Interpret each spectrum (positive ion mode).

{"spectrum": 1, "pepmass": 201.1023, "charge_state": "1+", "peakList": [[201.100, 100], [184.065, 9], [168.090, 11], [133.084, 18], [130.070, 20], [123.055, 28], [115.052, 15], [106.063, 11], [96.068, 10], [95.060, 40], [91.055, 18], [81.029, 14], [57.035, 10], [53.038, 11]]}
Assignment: Tentative composition C12H13N2O+. RT = 1.9 min.
Peaks: 53.038 C4H5+ (C8H8N2O lost) | 57.035 C3H5O+ (C9H8N2 lost) | 91.055 C7H7+ (C5H6N2O lost) | 95.060 C5H7N2+ (C7H6O lost) | 106.063 C7H8N+ (C5H5NO lost) | 115.052 C9H7+ (C3H6N2O lost) | 123.055 C6H7N2O+ (C6H6 lost) | 201.100 C12H13N2O+ (precursor)

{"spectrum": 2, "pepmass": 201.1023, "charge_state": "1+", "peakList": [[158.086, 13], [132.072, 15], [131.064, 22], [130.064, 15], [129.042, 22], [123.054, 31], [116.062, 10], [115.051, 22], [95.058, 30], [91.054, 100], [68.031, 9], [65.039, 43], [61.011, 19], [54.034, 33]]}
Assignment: C12H13N2O+; most likely C12H12N2O as [M+H]+. No structure assigned. RT = 1.9 min.
Peaks: 54.034 C3H4N+ (C9H9NO lost) | 65.039 C5H5+ (C7H8N2O lost) | 91.054 C7H7+ (C5H6N2O lost) | 123.054 C6H7N2O+ (C6H6 lost) | 130.064 C9H8N+ (C3H5NO lost)

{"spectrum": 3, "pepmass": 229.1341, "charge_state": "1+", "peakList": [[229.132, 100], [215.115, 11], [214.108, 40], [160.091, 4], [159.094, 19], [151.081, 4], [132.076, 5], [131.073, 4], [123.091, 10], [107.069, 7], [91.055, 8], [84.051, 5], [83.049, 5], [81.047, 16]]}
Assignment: C14H17N2O+; most likely C14H16N2O as [M+H]+. No structure assigned. A better scan would help confirm this. RT = 1.9 min.
Candidates for C14H16N2O [M+H]+, with the chance of each: Aureusimine B, CC(C)c1ncc(Cc2ccccc2)[nH]c1=O 0.15 | something else 0.85
Peaks: 83.049 C5H7O+ (C9H10N2 lost) | 91.055 C7H7+ (C7H10N2O lost) | 123.091 C7H11N2+ (C7H6O lost) | 229.132 C14H17N2O+ (precursor)

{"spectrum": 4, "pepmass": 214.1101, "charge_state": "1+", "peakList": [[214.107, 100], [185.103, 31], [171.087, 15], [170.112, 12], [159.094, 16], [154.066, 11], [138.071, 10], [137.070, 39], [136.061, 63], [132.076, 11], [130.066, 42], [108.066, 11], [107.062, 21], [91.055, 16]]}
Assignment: Fragments with one fitting formula: 91.055 C7H7+. Possible markers: 91.055 (benzyl or tropylium). RT = 1.9 min

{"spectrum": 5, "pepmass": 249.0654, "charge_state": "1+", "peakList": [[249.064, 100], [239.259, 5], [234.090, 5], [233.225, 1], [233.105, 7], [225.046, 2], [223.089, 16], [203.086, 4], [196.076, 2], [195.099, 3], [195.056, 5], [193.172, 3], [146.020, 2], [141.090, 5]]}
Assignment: Tentative composition C15H9N2O2+. A better scan would help confirm this. RT = 1.9 min

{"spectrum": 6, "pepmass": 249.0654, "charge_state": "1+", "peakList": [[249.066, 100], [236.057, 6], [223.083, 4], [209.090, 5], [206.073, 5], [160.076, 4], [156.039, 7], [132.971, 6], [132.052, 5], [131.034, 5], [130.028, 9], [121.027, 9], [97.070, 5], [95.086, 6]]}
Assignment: [M+H]+ of C15H8N2O2; best candidate, uncertain: Tryptanthrin, O=C1c2ccccc2-n2c1nc1ccccc1c2=O. RT = 1.9 min

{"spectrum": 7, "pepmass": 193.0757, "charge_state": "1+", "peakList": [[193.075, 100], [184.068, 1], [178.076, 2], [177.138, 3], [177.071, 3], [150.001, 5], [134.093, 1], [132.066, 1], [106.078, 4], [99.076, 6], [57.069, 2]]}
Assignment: Tentative composition C13H9N2+. This ion alone may not settle the call. RT = 1.9 min

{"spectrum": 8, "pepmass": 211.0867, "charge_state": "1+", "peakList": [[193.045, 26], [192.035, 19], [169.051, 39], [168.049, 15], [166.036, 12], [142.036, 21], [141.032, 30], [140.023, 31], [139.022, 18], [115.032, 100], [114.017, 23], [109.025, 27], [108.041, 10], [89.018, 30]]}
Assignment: The ion is C13H11N2O+. A better scan would help confirm this. Some main peaks are unassigned, so the spectrum may be mixed. RT = 1.9 min

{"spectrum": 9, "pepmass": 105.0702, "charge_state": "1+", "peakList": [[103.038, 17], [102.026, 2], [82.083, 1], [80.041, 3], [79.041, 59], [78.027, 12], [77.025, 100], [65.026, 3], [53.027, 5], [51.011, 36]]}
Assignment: Tentative composition C8H9+. A better scan would help confirm this. Some main peaks are unassigned, so the spectrum may be mixed. RT = 2.0 min

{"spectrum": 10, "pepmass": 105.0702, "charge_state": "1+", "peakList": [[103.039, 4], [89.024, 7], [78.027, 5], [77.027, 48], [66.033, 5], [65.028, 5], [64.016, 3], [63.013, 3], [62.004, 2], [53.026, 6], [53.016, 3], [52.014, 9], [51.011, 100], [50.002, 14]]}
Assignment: Tentative composition C8H9+. Some main peaks are unassigned, so the spectrum may be mixed. RT = 2.0 min

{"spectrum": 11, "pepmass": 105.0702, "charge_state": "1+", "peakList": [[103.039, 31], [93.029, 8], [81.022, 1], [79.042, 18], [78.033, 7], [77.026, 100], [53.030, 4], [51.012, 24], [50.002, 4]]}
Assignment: Tentative composition C8H9+. A better scan would help confirm this. Some main peaks are unassigned, so the spectrum may be mixed. RT = 2.0 min

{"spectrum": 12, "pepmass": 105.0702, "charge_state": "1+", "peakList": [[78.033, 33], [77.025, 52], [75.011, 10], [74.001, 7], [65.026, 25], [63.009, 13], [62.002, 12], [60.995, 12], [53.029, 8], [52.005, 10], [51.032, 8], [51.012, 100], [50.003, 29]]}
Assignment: Tentative composition C8H9+. Some main peaks are unassigned, so the spectrum may be mixed. RT = 2.0 min

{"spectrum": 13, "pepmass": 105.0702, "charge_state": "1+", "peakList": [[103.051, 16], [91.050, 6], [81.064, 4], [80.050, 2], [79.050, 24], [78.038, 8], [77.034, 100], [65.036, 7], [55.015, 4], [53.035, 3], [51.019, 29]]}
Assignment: The ion is C8H9+. A better scan would help confirm this. Some main peaks are unassigned, so the spectrum may be mixed. RT = 2.0 min

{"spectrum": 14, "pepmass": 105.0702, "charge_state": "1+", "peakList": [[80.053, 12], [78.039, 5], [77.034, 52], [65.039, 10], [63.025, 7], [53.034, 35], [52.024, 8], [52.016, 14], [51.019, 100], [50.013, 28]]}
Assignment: Tentative composition C8H9+. A better scan would help confirm this. Some main peaks are unassigned, so the spectrum may be mixed. RT = 2.0 min

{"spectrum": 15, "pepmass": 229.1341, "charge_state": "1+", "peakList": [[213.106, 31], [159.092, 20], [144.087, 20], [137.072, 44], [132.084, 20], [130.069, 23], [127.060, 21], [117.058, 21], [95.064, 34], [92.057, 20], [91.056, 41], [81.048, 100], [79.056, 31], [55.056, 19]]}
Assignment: No confident match or formula. RT = 2.0 min

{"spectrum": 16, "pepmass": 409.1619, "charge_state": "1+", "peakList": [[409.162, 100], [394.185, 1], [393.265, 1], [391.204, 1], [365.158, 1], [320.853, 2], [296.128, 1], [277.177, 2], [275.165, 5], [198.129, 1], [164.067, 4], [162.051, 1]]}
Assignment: Tentative composition C22H26NaO6+. A better scan would help confirm this. RT = 2.0 min

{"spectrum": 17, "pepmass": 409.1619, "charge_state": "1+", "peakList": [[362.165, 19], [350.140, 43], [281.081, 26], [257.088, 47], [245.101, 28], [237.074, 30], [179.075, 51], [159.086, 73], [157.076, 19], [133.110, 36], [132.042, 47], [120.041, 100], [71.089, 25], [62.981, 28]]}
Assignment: Tentative composition C22H26NaO6+. A better scan would help confirm this. Some main peaks are unassigned, so the spectrum may be mixed. RT = 2.0 min

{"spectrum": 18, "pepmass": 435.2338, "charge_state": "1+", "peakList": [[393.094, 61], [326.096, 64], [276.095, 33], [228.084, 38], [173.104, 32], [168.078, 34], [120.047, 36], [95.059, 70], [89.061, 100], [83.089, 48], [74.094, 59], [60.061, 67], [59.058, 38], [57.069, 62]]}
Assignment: Fragments with one fitting formula: 89.061 C4H9O2+, 57.069 C4H9+. Possible markers: 89.061 (polyethylene glycol unit). RT = 2.1 min

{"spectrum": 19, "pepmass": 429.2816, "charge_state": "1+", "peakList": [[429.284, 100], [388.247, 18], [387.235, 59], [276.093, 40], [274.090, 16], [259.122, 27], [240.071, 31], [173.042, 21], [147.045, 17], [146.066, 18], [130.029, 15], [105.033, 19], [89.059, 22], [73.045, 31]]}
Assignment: Losses from the precursor: C3H6 to 387.235. Fragments with one fitting formula: 89.059 C4H9O2+. Possible markers: 89.059 (polyethylene glycol unit). RT = 2.1 min

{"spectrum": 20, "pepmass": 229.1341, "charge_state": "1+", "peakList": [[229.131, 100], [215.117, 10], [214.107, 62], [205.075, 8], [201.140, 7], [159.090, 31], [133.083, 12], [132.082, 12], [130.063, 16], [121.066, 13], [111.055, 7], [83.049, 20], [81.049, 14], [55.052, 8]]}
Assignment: Ranked ion formulas (unconfirmed): C14H17N2O+ (61% of fragment height). Losses from the precursor: CO to 201.140. RT = 2.1 min

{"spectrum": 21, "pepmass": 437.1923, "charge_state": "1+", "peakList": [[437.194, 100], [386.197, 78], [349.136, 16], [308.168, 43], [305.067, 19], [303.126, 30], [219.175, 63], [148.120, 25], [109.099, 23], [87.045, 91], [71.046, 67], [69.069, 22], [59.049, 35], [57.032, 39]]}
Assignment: Tentative composition C24H30NaO6+. This ion alone may not settle the call. RT = 2.1 min.
Peaks: 57.032 C3H5O+ | 59.049 C3H7O+ | 69.069 C5H9+ | 87.045 C4H7O2+ | 219.175 C15H23O+ | 437.194 C24H30NaO6+ (precursor)

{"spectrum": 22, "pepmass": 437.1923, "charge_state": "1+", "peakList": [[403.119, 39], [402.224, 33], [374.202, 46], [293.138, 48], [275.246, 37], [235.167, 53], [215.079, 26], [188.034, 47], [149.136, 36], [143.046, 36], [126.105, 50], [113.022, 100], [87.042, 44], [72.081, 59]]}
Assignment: Tentative composition C24H30NaO6+. This ion alone may not settle the call. RT = 2.1 min

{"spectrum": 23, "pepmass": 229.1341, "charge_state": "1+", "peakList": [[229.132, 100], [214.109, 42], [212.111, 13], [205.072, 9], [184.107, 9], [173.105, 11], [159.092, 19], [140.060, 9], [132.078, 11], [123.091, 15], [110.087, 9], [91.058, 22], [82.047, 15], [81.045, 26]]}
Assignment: Fragments with one fitting formula: 81.045 C4H5N2+. RT = 2.1 min

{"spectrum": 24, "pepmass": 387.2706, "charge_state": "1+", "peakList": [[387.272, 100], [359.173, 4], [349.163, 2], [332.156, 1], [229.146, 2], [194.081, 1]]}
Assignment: The ion is C19H40NaO6+. This ion alone may not settle the call. RT = 2.3 min

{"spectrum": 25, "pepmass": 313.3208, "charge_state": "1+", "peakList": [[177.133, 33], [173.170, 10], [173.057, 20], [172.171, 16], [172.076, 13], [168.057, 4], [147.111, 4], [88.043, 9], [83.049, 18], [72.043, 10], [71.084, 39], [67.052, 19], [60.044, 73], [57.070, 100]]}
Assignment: C19H41N2O+; most likely C19H40N2O as [M+H]+. No structure assigned. RT = 2.3 min.
Peaks: 57.070 C4H9+ | 60.044 C2H6NO+ | 71.084 C5H11+ | 72.043 C3H6NO+ | 83.049 C5H7O+ | 172.171 C10H22NO+ (C9H19N lost)

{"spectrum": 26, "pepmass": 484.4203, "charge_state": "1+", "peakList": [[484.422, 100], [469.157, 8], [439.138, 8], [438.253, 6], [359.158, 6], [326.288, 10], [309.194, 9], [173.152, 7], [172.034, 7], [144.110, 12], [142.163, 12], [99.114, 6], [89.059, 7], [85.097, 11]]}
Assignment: Fragments with one fitting formula: 89.059 C4H9O2+. Possible markers: 89.059 (polyethylene glycol unit). RT = 2.3 min

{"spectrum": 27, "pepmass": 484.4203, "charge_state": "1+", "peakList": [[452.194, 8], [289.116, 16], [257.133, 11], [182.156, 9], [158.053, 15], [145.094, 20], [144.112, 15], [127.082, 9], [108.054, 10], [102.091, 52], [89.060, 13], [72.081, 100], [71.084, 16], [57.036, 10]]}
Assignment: Fragments with one fitting formula: 89.060 C4H9O2+, 72.081 C4H10N+, 71.084 C5H11+. RT = 2.3 min

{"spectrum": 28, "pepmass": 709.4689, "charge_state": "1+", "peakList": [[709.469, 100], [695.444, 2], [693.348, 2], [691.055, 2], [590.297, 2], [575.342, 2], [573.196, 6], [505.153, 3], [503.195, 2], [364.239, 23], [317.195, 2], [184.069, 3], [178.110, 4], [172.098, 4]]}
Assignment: [M+Na]+ of C34H70O13; a weak lead is CCCCCCCCCCOCCOCCOCCOCCOCCOCCOCCOCCOCCOCCOCCOCCO or something close to it. Class: Organooxygen compounds. This ion alone may not settle the call. RT = 2.3 min

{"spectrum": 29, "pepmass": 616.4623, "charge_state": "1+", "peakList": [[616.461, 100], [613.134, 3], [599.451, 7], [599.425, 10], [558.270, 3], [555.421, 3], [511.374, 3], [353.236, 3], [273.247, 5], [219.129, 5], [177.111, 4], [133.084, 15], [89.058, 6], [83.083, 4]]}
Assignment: C30H66NO11+; most likely C30H62O11 as [M+NH4]+. No structure assigned. RT = 2.3 min

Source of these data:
Sample origin: Antarctic bacteria
Acquired on: Agilent QTOF
Medium: YES
Treatment: untreated control
Dataset: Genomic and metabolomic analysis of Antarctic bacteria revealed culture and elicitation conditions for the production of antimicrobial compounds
